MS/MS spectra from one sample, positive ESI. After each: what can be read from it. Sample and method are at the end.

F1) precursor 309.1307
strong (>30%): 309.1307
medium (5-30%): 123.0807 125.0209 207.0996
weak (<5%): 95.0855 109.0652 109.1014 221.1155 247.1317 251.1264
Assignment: Tentative composition C14H22NaO6+. This spectrum alone may not be enough to confirm it. RT = 860 s.
Possible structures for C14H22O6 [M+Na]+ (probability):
  COc1cc(CCCO)cc(OC)c1OC(CO)CO, p=22%
  none of these, p=78%
Fragment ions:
  309.1307 = C14H22NaO6+ precursor
  251.1264 = C12H20NaO4+
  247.1317 = C13H20NaO3+
  221.1155 = C11H18NaO3+
  207.0996 = C10H16NaO3+
  125.0209 = C4H6NaO3+
  123.0807 = C8H11O+
  109.1014 = C8H13+
  109.0652 = C7H9O+
  95.0855 = C7H11+

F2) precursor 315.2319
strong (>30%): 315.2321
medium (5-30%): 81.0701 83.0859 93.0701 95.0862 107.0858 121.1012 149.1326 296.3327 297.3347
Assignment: Likely oxymetholone, CC12CC(=CO)C(=O)CC1CCC1C2CCC2(C)C1CCC2(C)O (C21H32O3, [M+H-H2O]+). Likely class: Steroids and steroid derivatives. RT = 861 s.
Possible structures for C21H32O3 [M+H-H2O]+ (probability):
  oxymetholone, CC12CC(=CO)C(=O)CC1CCC1C2CCC2(C)C1CCC2(C)O, p=79%
  none of these, p=21%
Fragment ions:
  315.2321 = C21H31O2+ precursor
  149.1326 = C11H17+
  121.1012 = C9H13+
  107.0858 = C8H11+
  95.0862 = C7H11+
  93.0701 = C7H9+
  83.0859 = C6H11+
  81.0701 = C6H9+

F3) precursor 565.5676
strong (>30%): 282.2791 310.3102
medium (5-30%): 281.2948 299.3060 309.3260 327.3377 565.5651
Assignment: [M+H]+ of C36H72N2O2; probably N-[2-(hexadecanoylamino)ethyl]octadecanamide, CCCCCCCCCCCCCCCCCC(=O)NCCNC(=O)CCCCCCCCCCCCCCC or a near isomer. Likely class: Fatty Acyls. RT = 864 s.
Possible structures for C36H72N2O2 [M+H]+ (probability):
  N-[2-(hexadecanoylamino)ethyl]octadecanamide, CCCCCCCCCCCCCCCCCC(=O)NCCNC(=O)CCCCCCCCCCCCCCC, p=73%
  none of these, p=27%
Fragment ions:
  565.5651 = C36H73N2O2+ precursor
  327.3377 = C20H43N2O+
  310.3102 = C20H40NO+
  309.3260 = C20H41N2+
  299.3060 = C18H39N2O+
  282.2791 = C18H36NO+
  281.2948 = C18H37N2+

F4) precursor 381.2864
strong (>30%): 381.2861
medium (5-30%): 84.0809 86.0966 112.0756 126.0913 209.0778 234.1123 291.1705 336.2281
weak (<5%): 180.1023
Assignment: Tentative composition C20H37N4O3+. A better scan would help confirm this. RT = 866 s.
Fragment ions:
  381.2861 = C20H37N4O3+ precursor
  336.2281 = C18H30N3O3+
  180.1023 = C10H14NO2+
  126.0913 = C7H12NO+
  112.0756 = C6H10NO+
  86.0966 = C5H12N+
  84.0809 = C5H10N+

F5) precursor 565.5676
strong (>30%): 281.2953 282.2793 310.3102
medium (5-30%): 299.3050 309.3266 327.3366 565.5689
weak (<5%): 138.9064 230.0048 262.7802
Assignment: [M+H]+ of C36H72N2O2; probably N-[2-(hexadecanoylamino)ethyl]octadecanamide, CCCCCCCCCCCCCCCCCC(=O)NCCNC(=O)CCCCCCCCCCCCCCC or a near isomer. Likely class: Fatty Acyls. RT = 874 s.
Possible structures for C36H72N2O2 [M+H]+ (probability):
  N-[2-(hexadecanoylamino)ethyl]octadecanamide, CCCCCCCCCCCCCCCCCC(=O)NCCNC(=O)CCCCCCCCCCCCCCC, p=73%
  none of these, p=27%
Fragment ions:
  565.5689 = C36H73N2O2+ precursor
  327.3366 = C20H43N2O+
  310.3102 = C20H40NO+
  309.3266 = C20H41N2+
  299.3050 = C18H39N2O+
  282.2793 = C18H36NO+
  281.2953 = C18H37N2+

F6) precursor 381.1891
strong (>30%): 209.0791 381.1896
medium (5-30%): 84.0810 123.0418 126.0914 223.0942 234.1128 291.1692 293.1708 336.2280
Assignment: By mass alone: 126.0914 C7H12NO+, 84.0810 C5H10N+. No confident formula. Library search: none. RT = 877 s

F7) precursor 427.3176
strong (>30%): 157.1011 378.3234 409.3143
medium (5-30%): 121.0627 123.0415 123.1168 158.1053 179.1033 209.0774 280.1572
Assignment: By mass alone: 157.1011 C12H13+, 123.1168 C9H15+. No confident formula. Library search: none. RT = 877 s

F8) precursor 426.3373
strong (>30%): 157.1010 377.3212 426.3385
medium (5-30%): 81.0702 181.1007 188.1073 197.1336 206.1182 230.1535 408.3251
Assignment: Tentative composition C28H44NO2+. RT = 878 s.
Fragment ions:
  426.3385 = C28H44NO2+ precursor
  408.3251 = C28H42NO+
  230.1535 = C15H20NO+
  206.1182 = C12H16NO2+
  197.1336 = C15H17+
  188.1073 = C12H14NO+
  181.1007 = C14H13+
  157.1010 = C12H13+
  81.0702 = C6H9+

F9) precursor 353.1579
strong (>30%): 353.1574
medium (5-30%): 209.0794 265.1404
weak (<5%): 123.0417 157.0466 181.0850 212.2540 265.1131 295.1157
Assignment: Likely formula C16H26O7 ([M+Na]+, ion C16H26NaO7+). A better scan would help confirm this. RT = 887 s.
Fragment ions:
  353.1574 = C16H26NaO7+ precursor
  295.1157 = C13H20NaO6+
  265.1404 = C13H22NaO4+
  209.0794 = C9H14NaO4+
  157.0466 = C5H10NaO4+
  123.0417 = C5H8NaO2+

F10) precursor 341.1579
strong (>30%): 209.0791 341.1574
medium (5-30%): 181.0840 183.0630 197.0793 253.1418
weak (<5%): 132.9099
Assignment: Tentative composition C15H26NaO7+. RT = 899 s.
Fragment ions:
  341.1574 = C15H26NaO7+ precursor
  253.1418 = C12H22NaO4+
  209.0791 = C9H14NaO4+
  197.0793 = C8H14NaO4+
  183.0630 = C7H12NaO4+
  181.0840 = C8H14NaO3+

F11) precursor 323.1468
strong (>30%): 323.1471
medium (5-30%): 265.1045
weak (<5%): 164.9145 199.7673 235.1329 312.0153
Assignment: Tentative composition C15H24NaO6+. RT = 903 s.
Fragment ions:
  323.1471 = C15H24NaO6+ precursor
  265.1045 = C12H18NaO5+
  235.1329 = C14H19O3+

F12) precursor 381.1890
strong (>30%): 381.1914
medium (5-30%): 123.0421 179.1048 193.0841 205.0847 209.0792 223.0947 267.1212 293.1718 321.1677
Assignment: Precursor loses C2H4O2 to 321.1677. Ranked ion formulas (unconfirmed): C18H30NaO7+ (95% of fragment height). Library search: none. RT = 903 s

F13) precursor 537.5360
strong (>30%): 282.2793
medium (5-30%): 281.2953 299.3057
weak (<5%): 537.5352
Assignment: [M+H]+ of C34H68N2O2; probably N-[2-(hexadecanoylamino)ethyl]hexadecanamide, CCCCCCCCCCCCCCCC(=O)NCCNC(=O)CCCCCCCCCCCCCCC or a near isomer. Likely class: Fatty Acyls. RT = 903 s.
Possible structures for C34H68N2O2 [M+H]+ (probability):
  N-[2-(hexadecanoylamino)ethyl]hexadecanamide, CCCCCCCCCCCCCCCC(=O)NCCNC(=O)CCCCCCCCCCCCCCC, p=73%
  2-hexyl-N-[2-(2-hexyldecanoylamino)ethyl]decanamide, CCCCCCCCC(CCCCCC)C(=O)NCCNC(=O)C(CCCCCC)CCCCCCCC, p=4%
  none of these, p=23%
Fragment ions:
  537.5352 = C34H69N2O2+ precursor
  299.3057 = C18H39N2O+
  282.2793 = C18H36NO+
  281.2953 = C18H37N2+

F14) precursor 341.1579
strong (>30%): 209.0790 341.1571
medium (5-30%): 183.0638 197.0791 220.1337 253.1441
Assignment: Tentative composition C15H26NaO7+. RT = 908 s.
Fragment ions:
  341.1571 = C15H26NaO7+ precursor
  253.1441 = C14H21O4+
  209.0790 = C9H14NaO4+
  197.0791 = C8H14NaO4+
  183.0638 = C7H12NaO4+

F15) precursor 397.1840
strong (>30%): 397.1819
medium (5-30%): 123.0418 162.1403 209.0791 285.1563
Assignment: Likely formula C18H30O8 ([M+Na]+, ion C18H30NaO8+). A better scan would help confirm this. RT = 909 s.
Fragment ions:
  397.1819 = C18H30NaO8+ precursor
  209.0791 = C9H14NaO4+
  162.1403 = C12H18+•
  123.0418 = C5H8NaO2+

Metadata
Organism: Penicillium
MS platform: Q Exactive
Method: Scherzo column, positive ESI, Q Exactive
Material: fungal Mycelia
Time: 24 h
Extract: methanol-water (1:1)
Title: Tomato Endophyte Positive Mode
Accession: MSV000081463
